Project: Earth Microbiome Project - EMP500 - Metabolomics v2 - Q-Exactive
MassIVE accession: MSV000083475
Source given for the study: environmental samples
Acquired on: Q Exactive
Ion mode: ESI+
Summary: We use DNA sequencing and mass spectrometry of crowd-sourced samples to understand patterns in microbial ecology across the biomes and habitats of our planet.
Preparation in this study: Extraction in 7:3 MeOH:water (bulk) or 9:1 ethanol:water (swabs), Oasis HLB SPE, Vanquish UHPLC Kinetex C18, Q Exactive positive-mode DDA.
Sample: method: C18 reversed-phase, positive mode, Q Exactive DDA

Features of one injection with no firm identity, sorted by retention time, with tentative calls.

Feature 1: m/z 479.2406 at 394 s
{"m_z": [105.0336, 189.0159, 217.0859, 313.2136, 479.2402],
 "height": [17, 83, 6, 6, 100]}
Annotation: Ion C27H36NaO6+, likely [M+Na]+ of C27H36O6; structure open.
Peak formulas, by exact mass: 479.2402 = C27H36NaO6+ (precursor); 313.2136 = C19H30NaO2+ (C8H6O4 lost); 217.0859 = C13H13O3+; 189.0159 = C8H6NaO4+; 105.0336 = C7H5O+

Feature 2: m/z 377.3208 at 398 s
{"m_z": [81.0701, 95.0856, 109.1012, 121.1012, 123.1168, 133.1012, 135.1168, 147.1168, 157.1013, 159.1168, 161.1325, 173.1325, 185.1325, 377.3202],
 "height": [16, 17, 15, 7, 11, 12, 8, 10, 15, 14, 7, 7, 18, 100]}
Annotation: Ion C28H41+, likely [M+H-2H2O]+ of C28H44O2; structure open. A better scan would help confirm this.
Peak formulas, by exact mass: 377.3202 = C28H41+ (precursor); 185.1325 = C14H17+ (C14H24 lost); 173.1325 = C13H17+; 161.1325 = C12H17+; 159.1168 = C12H15+; 157.1013 = C12H13+; 147.1168 = C11H15+; 109.1012 = C8H13+; 95.0856 = C7H11+; 81.0701 = C6H9+
Candidates for C28H44O2 [M+H-2H2O]+, with the chance of each: 5,6-Epoxyergosterol, CC(C)C(C)C=CC(C)C1CCC2C3=CC4OC45CC(O)CCC5(C)C3CCC21C, p=0.17; CC(C)C(C)C=CC(C)C1CCC2C3=CCC4(O)CC(O)CCC4(C)C3=CCC21C (in silico), p=0.04; CC(C)C(C)C=CC(C)C1CCC2C3=CC(O)C4=CC(O)CCC4(C)C3CCC21C (in silico), p=0.03; not listed, p=0.76

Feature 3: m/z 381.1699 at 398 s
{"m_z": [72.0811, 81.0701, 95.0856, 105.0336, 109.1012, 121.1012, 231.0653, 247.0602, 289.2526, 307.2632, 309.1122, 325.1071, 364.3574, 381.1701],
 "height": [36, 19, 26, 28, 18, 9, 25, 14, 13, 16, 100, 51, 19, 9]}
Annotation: Ion formula probably C23H25O5+.
Peak formulas, by exact mass: 381.1701 = C23H25O5+ (precursor); 325.1071 = C19H17O5+ (C4H8 lost); 309.1122 = C19H17O4+ (C4H8O lost); 247.0602 = C13H11O5+ (C10H14 lost); 231.0653 = C13H11O4+ (C10H14O lost); 109.1012 = C8H13+; 105.0336 = C7H5O+; 95.0856 = C7H11+; 81.0701 = C6H9+

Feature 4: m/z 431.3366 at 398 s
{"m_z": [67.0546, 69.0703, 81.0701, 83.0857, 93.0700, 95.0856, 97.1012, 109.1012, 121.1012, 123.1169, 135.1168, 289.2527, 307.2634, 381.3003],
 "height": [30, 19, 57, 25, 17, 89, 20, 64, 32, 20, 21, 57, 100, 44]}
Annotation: Ion formula probably C24H47O6+.
Peak formulas, by exact mass: 381.3003 = C23H41O4+ (CH6O2 lost); 109.1012 = C8H13+; 97.1012 = C7H13+; 95.0856 = C7H11+; 93.0700 = C7H9+; 83.0857 = C6H11+; 81.0701 = C6H9+; 69.0703 = C5H9+; 67.0546 = C5H7+

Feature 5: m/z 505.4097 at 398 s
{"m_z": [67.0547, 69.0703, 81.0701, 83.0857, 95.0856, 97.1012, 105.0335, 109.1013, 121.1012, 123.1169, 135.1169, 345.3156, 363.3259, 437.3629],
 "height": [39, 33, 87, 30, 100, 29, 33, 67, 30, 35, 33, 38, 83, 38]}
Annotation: Ranked ion formulas (unconfirmed): C28H57O7+ (77% of fragment height). Top candidate: [M+H]+ of C28H56O7. Assuming C28H57O7+: main product ions: 437.3629 C27H49O4+, 109.1013 C8H13+, 105.0335 C7H5O+, 97.1012 C7H13+, 95.0856 C7H11+, 83.0857 C6H11+, 81.0701 C6H9+, 69.0703 C5H9+, 67.0547 C5H7+.

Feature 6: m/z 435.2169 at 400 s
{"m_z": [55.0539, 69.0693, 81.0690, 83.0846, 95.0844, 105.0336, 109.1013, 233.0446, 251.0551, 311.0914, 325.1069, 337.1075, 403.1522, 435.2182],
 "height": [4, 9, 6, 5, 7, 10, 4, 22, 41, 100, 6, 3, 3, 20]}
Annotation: Ion formula probably C27H31O5+.
Peak formulas, by exact mass: 435.2182 = C27H31O5+ (precursor); 325.1069 = C19H17O5+ (C8H14 lost); 311.0914 = C18H15O5+ (C9H16 lost); 233.0446 = C12H9O5+; 109.1013 = C8H13+; 105.0336 = C7H5O+; 83.0846 = C6H11+; 81.0690 = C6H9+; 69.0693 = C5H9+

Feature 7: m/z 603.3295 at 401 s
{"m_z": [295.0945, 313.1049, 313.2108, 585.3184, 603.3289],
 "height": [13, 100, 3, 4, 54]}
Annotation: Not annotated.

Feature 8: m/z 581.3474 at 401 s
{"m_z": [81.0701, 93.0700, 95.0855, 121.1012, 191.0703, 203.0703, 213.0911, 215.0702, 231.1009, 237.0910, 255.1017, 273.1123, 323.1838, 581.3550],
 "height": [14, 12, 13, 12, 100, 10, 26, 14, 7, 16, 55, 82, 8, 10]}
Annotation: Ion formula probably C35H49O7+.
Peak formulas, by exact mass: 273.1123 = C16H17O4+; 255.1017 = C16H15O3+; 237.0910 = C16H13O2+; 231.1009 = C14H15O3+; 215.0702 = C13H11O3+; 213.0911 = C14H13O2+; 203.0703 = C12H11O3+; 191.0703 = C11H11O3+; 95.0855 = C7H11+; 93.0700 = C7H9+; 81.0701 = C6H9+

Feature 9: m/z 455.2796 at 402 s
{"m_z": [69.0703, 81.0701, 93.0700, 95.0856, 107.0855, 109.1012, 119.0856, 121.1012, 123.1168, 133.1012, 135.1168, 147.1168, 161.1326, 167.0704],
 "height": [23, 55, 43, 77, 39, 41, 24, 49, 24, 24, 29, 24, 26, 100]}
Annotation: Ion formula probably C28H39O5+.
Peak formulas, by exact mass: 167.0704 = C9H11O3+; 161.1326 = C12H17+; 147.1168 = C11H15+; 119.0856 = C9H11+; 109.1012 = C8H13+; 107.0855 = C8H11+; 95.0856 = C7H11+; 93.0700 = C7H9+; 81.0701 = C6H9+; 69.0703 = C5H9+

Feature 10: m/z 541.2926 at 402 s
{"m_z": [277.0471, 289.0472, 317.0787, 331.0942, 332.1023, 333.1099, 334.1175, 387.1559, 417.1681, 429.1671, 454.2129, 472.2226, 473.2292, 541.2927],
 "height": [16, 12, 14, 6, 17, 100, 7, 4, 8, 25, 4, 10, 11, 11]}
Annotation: Ion C33H42NaO5+, likely [M+Na]+ of C33H42O5; structure open. This ion alone may not settle the call.
Peak formulas, by exact mass: 541.2927 = C33H42NaO5+ (precursor); 473.2292 = C28H34NaO5+ (C5H8 lost); 429.1671 = C25H26NaO5+ (C8H16 lost); 417.1681 = C24H26NaO5+ (C9H16 lost); 333.1099 = C19H18NaO4+; 332.1023 = C19H17NaO4+•; 331.0942 = C19H16NaO4+; 317.0787 = C18H14NaO4+; 289.0472 = C16H10NaO4+; 277.0471 = C15H10NaO4+

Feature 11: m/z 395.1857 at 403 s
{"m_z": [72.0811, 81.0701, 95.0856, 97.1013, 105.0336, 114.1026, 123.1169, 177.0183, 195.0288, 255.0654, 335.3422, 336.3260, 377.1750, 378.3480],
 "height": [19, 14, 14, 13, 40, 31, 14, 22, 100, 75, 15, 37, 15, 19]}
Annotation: Ion C24H27O5+, likely [M+H]+ of C24H26O5; structure open.
Peak formulas, by exact mass: 377.1750 = C24H25O4+ (H2O lost); 255.0654 = C15H11O4+ (C9H16O lost); 195.0288 = C9H7O5+; 177.0183 = C9H5O4+; 105.0336 = C7H5O+; 97.1013 = C7H13+; 95.0856 = C7H11+; 81.0701 = C6H9+

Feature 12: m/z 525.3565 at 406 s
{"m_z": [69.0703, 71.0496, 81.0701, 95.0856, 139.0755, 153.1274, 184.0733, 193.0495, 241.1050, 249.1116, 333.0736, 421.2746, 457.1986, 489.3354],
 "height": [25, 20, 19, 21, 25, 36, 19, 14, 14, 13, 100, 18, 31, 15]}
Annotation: Ion formula probably C33H49O5+. A better scan would help confirm this.
Peak formulas, by exact mass: 489.3354 = C33H45O3+ (2 H2O lost); 421.2746 = C28H37O3+ (C5H12O2 lost); 249.1116 = C14H17O4+; 193.0495 = C10H9O4+; 184.0733 = C9H12O4+•; 153.1274 = C10H17O+; 139.0755 = C8H11O2+; 95.0856 = C7H11+; 81.0701 = C6H9+; 71.0496 = C4H7O+; 69.0703 = C5H9+

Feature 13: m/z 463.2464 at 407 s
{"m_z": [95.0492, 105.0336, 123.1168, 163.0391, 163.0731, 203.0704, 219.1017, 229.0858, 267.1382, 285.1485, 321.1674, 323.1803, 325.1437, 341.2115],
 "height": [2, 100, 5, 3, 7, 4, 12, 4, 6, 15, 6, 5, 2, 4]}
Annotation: Ranked ion formulas (unconfirmed): C21H39N2O7S+ (90% of fragment height).

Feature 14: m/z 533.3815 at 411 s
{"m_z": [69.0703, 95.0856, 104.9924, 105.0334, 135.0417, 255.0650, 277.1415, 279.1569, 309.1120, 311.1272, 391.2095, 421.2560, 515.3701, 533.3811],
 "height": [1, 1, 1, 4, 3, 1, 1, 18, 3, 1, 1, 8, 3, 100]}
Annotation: Ion formula probably C30H54NaO6+.
Peak formulas, by exact mass: 533.3811 = C30H54NaO6+ (precursor); 515.3701 = C30H52NaO5+ (H2O lost); 421.2560 = C22H38NaO6+ (C8H16 lost); 391.2095 = C20H32NaO6+ (C10H22 lost); 279.1569 = C14H24NaO4+; 277.1415 = C14H22NaO4+; 135.0417 = C6H8NaO2+; 105.0334 = C7H5O+; 95.0856 = C7H11+; 69.0703 = C5H9+

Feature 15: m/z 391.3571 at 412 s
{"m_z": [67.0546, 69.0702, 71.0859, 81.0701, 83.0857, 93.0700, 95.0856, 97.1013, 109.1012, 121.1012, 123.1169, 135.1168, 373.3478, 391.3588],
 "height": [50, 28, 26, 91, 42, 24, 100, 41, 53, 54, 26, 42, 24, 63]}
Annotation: Ion C26H47O2+, likely [M+H]+ of C26H46O2; structure open. Likely class: Fatty Acyls.
Peak formulas, by exact mass: 391.3588 = C26H47O2+ (precursor); 109.1012 = C8H13+; 97.1013 = C7H13+; 95.0856 = C7H11+; 93.0700 = C7H9+; 83.0857 = C6H11+; 81.0701 = C6H9+; 71.0859 = C5H11+; 69.0702 = C5H9+; 67.0546 = C5H7+

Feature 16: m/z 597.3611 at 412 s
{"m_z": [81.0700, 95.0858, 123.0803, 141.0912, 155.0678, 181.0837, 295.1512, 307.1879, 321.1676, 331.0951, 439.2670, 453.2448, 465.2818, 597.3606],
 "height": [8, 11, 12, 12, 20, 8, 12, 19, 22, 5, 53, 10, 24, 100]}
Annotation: Fragments with one fitting formula: 141.0912 C8H13O2+, 123.0803 C8H11O+, 95.0858 C7H11+, 81.0700 C6H9+.

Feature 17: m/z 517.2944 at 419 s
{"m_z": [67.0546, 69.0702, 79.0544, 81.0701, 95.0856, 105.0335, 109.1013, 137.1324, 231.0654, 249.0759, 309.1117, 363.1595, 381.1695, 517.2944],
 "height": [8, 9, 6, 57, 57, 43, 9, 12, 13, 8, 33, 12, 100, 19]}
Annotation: Ion C33H41O5+, likely [M+H]+ of C33H40O5; structure open.
Peak formulas, by exact mass: 517.2944 = C33H41O5+ (precursor); 381.1695 = C23H25O5+ (C10H16 lost); 363.1595 = C23H23O4+ (C10H18O lost); 309.1117 = C19H17O4+; 249.0759 = C13H13O5+; 231.0654 = C13H11O4+; 137.1324 = C10H17+; 109.1013 = C8H13+; 105.0335 = C7H5O+; 95.0856 = C7H11+; 81.0701 = C6H9+; 79.0544 = C6H7+; 69.0702 = C5H9+; 67.0546 = C5H7+

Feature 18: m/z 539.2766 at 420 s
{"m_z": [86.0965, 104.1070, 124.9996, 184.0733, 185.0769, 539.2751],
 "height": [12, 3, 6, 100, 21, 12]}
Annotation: Fragments with one fitting formula: 86.0965 C5H12N+. Ranked ion formulas (unconfirmed): C30H39N2O7+ (88% of fragment height).

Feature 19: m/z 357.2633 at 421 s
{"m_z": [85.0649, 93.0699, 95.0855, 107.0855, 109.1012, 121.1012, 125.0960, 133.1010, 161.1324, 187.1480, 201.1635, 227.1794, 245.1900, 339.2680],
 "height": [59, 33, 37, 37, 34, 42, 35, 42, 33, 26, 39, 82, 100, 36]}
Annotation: Ion formula probably C20H37O5+.
Peak formulas, by exact mass: 245.1900 = C17H25O+ (C3H12O4 lost); 227.1794 = C17H23+ (C3H14O5 lost); 187.1480 = C14H19+ (C6H18O5 lost); 161.1324 = C12H17+ (C8H20O5 lost); 125.0960 = C8H13O+; 109.1012 = C8H13+; 107.0855 = C8H11+; 95.0855 = C7H11+; 93.0699 = C7H9+; 85.0649 = C5H9O+
Candidates for C20H36O5 [M+H]+, with the chance of each: Lagochilin, CC1CCC2C(C)(CO)C(O)CCC2(C)C12CCC(CO)(CCO)O2, p=0.10; not listed, p=0.90

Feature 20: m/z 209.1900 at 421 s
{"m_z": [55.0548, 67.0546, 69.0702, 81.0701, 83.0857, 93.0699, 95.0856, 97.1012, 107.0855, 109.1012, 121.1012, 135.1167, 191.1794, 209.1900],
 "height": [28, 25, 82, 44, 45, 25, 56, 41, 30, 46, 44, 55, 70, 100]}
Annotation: Ion C14H25O+, likely [M+H-H2O]+ of C14H26O2; structure open. Likely class: Fatty Acyls.
Peak formulas, by exact mass: 209.1900 = C14H25O+ (precursor); 191.1794 = C14H23+ (H2O lost); 109.1012 = C8H13+ (C6H12O lost); 107.0855 = C8H11+ (C6H14O lost); 97.1012 = C7H13+ (C7H12O lost); 95.0856 = C7H11+ (C7H14O lost); 93.0699 = C7H9+ (C7H16O lost); 83.0857 = C6H11+ (C8H14O lost); 81.0701 = C6H9+ (C8H16O lost); 69.0702 = C5H9+ (C9H16O lost); 67.0546 = C5H7+ (C9H18O lost); 55.0548 = C4H7+ (C10H18O lost)

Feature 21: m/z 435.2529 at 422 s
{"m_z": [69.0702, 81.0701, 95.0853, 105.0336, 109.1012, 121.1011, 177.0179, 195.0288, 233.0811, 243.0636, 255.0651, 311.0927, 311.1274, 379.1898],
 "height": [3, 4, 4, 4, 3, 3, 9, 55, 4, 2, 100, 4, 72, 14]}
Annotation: Ion C28H35O4+, likely [M+H]+ of C28H34O4; structure open. Likely class: Benzene and substituted derivatives.
Peak formulas, by exact mass: 379.1898 = C24H27O4+ (C4H8 lost); 311.1274 = C19H19O4+ (C9H16 lost); 255.0651 = C15H11O4+ (C13H24 lost); 177.0179 = C9H5O4+; 95.0853 = C7H11+

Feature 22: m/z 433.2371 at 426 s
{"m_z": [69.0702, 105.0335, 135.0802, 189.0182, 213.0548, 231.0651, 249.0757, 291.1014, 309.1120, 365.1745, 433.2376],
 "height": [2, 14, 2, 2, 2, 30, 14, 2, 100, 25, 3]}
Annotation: Ion C28H33O4+, likely [M+H]+ of C28H32O4; structure open. Likely class: Benzene and substituted derivatives.
Peak formulas, by exact mass: 433.2376 = C28H33O4+ (precursor); 365.1745 = C23H25O4+ (C5H8 lost); 309.1120 = C19H17O4+ (C9H16 lost); 231.0651 = C13H11O4+; 105.0335 = C7H5O+
Candidates for C28H32O4 [M+H]+, with the chance of each: C=C(C)C(CC=C(C)C)Cc1c(O)c2c(c(C(=O)c3ccccc3)c1O)OC(C)(C)C=C2 (in silico), p=0.04; CC(C)=CCCC(C)=CCc1c(O)c2c(c(C(=O)c3ccccc3)c1O)OC(C)(C)C=C2 (in silico), p=0.04; CC(C)=CCCC(C)=CCc1c(O)c(C(=O)c2ccccc2)c(O)c2c1OC(C)(C)C=C2 (in silico), p=0.03; not listed, p=0.89

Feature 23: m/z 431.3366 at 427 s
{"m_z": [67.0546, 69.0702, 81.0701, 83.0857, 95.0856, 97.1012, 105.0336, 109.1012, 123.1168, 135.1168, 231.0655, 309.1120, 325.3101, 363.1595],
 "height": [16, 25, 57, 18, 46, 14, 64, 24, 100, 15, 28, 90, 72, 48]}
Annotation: Fragments with one fitting formula: 109.1012 C8H13+, 97.1012 C7H13+, 95.0856 C7H11+, 83.0857 C6H11+, 81.0701 C6H9+, 69.0702 C5H9+, 67.0546 C5H7+.

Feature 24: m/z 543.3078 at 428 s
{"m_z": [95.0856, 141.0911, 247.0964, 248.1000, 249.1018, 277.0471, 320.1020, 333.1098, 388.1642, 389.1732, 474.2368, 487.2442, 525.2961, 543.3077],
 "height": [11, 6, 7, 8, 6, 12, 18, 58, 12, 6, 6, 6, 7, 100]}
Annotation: Precursor loses H2O to 525.2961, C4H8 to 487.2442. Fragments with one fitting formula: 141.0911 C8H13O2+, 95.0856 C7H11+.

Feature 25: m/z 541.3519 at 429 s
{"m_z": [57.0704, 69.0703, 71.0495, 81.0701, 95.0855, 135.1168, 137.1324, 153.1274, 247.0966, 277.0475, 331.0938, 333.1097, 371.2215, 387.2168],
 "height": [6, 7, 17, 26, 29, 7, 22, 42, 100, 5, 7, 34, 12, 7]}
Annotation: Fragments with one fitting formula: 153.1274 C10H17O+, 137.1324 C10H17+, 95.0855 C7H11+, 81.0701 C6H9+, 71.0495 C4H7O+, 69.0703 C5H9+, 57.0704 C4H9+.

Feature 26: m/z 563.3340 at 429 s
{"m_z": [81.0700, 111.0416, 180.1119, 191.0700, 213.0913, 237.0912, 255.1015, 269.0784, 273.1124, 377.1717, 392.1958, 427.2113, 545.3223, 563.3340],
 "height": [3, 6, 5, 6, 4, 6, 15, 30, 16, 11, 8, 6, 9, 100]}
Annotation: Precursor loses H2O to 545.3223. Ranked ion formulas (unconfirmed): C33H48NaO6+ (97% of fragment height). Top candidate: [M+Na]+ of C33H48O6. Assuming C33H48NaO6+: main product ions: 545.3223 C33H46NaO5+, 427.2113 C25H31O6+, 377.1717 C22H26NaO4+, 273.1124 C16H17O4+, 269.0784 C14H14NaO4+, 255.1015 C16H15O3+, 237.0912 C16H13O2+, 213.0913 C14H13O2+, 191.0700 C11H11O3+, 111.0416 C4H8NaO2+, 81.0700 C6H9+.

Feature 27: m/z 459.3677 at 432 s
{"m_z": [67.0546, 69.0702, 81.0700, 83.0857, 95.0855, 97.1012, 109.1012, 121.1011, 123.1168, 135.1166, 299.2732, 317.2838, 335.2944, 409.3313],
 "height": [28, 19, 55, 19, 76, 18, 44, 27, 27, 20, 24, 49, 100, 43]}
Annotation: Fragments with one fitting formula: 109.1012 C8H13+, 97.1012 C7H13+, 95.0855 C7H11+, 83.0857 C6H11+, 81.0700 C6H9+, 69.0702 C5H9+, 67.0546 C5H7+. Ranked ion formulas (unconfirmed): C26H51O6+ (76% of fragment height).

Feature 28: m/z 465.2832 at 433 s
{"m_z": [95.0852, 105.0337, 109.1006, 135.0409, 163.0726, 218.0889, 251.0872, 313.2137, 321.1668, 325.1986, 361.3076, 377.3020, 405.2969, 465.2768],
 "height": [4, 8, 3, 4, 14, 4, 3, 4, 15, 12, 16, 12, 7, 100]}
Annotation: Fragments with one fitting formula: 95.0852 C7H11+.

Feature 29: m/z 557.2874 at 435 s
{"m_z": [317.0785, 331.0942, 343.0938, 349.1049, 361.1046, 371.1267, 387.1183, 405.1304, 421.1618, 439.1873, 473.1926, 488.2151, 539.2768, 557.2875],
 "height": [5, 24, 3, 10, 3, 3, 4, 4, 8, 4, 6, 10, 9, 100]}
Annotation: Ion formula probably C33H42NaO6+.
Peak formulas, by exact mass: 557.2875 = C33H42NaO6+ (precursor); 539.2768 = C33H40NaO5+ (H2O lost); 473.1926 = C27H30NaO6+ (C6H12 lost); 439.1873 = C27H28NaO4+ (C6H14O2 lost); 421.1618 = C23H26NaO6+ (C10H16 lost); 405.1304 = C22H22NaO6+ (C11H20 lost); 361.1046 = C20H18NaO5+ (C13H24O lost); 349.1049 = C19H18NaO5+; 343.0938 = C20H16NaO4+; 331.0942 = C19H16NaO4+; 317.0785 = C18H14NaO4+
